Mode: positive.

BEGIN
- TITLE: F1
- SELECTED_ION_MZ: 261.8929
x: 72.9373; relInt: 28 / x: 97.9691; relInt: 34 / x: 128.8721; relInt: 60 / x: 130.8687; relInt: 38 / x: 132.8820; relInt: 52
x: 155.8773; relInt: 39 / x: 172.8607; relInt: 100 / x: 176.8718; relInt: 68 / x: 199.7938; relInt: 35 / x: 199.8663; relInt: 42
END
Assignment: Reads as inorganic or metal-containing ion.

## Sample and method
Species: Homo sapiens
Instrument: 6545 Q-TOF LC/MS
Dataset: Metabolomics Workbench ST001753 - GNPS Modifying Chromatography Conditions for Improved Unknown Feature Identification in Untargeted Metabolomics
Tags: GNPS
